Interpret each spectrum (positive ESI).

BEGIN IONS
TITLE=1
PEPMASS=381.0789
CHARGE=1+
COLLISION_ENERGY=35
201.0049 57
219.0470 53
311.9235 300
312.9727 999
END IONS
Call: Reads as inorganic or metal-containing ion. Retention 6.8 min.

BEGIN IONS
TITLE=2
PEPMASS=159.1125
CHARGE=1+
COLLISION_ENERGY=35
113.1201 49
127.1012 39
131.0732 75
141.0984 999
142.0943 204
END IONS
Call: The ion is C7H15N2O2+. A better scan would help confirm this. Retention 7.4 min.

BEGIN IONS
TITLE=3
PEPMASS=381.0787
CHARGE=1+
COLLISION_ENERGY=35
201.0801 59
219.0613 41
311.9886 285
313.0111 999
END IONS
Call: Reads as inorganic or metal-containing ion. A better scan would help confirm this. Retention 6.7 min.

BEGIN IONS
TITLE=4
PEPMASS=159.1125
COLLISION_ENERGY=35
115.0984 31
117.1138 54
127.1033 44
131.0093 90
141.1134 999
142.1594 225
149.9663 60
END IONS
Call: The ion is C7H15N2O2+. A better scan would help confirm this. Much of the strong signal is not assigned to this ion. Retention 7.2 min.

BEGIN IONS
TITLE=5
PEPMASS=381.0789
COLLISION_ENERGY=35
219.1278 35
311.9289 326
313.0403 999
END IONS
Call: Reads as inorganic or metal-containing ion. A better scan would help confirm this. Retention 6.8 min.

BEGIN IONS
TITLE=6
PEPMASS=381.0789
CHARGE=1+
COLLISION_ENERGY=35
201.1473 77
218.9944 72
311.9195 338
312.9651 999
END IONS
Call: Reads as inorganic or metal-containing ion. Retention 6.8 min.

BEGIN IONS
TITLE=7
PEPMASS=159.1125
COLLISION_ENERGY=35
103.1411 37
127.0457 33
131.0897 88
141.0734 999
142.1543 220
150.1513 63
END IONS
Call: The ion is C7H15N2O2+. A better scan would help confirm this. Much of the strong signal is not assigned to this ion. Retention 7.4 min.

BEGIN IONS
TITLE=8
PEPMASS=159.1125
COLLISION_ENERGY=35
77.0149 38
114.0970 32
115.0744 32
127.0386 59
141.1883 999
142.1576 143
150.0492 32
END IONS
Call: The ion is C7H15N2O2+. A better scan would help confirm this. Much of the strong signal is not assigned to this ion. Retention 7.2 min.

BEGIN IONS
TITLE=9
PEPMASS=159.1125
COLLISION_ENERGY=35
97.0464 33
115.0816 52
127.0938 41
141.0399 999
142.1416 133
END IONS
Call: The ion is C7H15N2O2+. A better scan would help confirm this. Much of the strong signal is not assigned to this ion. Retention 7.2 min.

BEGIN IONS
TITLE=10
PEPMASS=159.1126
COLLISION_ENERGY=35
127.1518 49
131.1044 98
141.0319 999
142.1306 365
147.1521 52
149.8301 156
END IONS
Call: The ion is C7H15N2O2+. A better scan would help confirm this. Much of the strong signal is not assigned to this ion. Retention 7.4 min.

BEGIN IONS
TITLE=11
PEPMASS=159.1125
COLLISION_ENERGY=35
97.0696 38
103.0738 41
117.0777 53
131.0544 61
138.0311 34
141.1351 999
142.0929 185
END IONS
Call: The ion is C7H15N2O2+. A better scan would help confirm this. Much of the strong signal is not assigned to this ion. Retention 7.1 min.

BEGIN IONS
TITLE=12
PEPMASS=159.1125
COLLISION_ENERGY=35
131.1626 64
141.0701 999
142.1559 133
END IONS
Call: The ion is C7H15N2O2+. A better scan would help confirm this. Much of the strong signal is not assigned to this ion. Retention 7.1 min.

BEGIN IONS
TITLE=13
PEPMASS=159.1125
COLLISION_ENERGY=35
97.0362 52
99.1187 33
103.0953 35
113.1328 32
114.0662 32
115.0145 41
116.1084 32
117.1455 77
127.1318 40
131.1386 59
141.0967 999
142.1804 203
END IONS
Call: The ion is C7H15N2O2+. A better scan would help confirm this. Much of the strong signal is not assigned to this ion. Retention 7.3 min.

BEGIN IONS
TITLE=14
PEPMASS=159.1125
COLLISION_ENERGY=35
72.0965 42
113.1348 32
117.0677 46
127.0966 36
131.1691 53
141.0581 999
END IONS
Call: The ion is C7H15N2O2+. A better scan would help confirm this. Much of the strong signal is not assigned to this ion. Retention 7.1 min.

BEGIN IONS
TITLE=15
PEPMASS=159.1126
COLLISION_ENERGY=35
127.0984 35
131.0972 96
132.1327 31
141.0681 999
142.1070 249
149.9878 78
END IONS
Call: The ion is C7H15N2O2+. A better scan would help confirm this. Much of the strong signal is not assigned to this ion. Retention 7.5 min.

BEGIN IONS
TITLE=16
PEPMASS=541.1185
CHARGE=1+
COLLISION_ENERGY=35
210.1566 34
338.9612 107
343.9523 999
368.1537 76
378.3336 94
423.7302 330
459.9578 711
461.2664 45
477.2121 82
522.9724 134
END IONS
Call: Reads as inorganic or metal-containing ion. Retention 6.9 min.

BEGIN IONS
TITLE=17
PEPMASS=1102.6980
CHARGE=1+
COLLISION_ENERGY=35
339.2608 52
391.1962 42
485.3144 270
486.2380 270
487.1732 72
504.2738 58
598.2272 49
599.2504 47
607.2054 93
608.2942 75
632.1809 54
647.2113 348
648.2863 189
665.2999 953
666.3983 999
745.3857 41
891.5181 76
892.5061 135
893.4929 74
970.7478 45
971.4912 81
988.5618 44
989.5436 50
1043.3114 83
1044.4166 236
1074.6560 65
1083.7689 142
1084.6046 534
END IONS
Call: [M+H]+ of C60H92N8O11; a weak lead is Aureobasidin A, CCC(C)C1NC(=O)C2CCCN2C(=O)C(Cc2ccccc2)N(C)C(=O)C(Cc2ccccc2)NC(=O)C(C(C)C)N(C)C(=O)C(C(C)CC)OC(=O)C(C(C)(C)O)N(C)C(=O)C(CC(C)C)NC(=O)C(C(C)C)N(C)C1=O or something close to it. The selected precursor is its M+1 isotope peak. Retention 7.9 min.

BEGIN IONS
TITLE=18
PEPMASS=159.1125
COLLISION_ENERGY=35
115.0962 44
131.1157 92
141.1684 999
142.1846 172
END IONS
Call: The ion is C7H15N2O2+. A better scan would help confirm this. Much of the strong signal is not assigned to this ion. Retention 7.3 min.

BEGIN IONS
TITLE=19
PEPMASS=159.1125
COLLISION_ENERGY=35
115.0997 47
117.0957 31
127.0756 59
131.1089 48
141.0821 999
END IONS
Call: The ion is C7H15N2O2+. A better scan would help confirm this. Much of the strong signal is not assigned to this ion. Retention 7.0 min.

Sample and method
Species named by the depositors: Brassica oleracea var. capitata
Acquired on: LTQ-FT (Thermo Fisher Scientific)
Sample: tissue: leaf; organism: Brassica oleracea var. capitata; cultivar: Kanroku
Data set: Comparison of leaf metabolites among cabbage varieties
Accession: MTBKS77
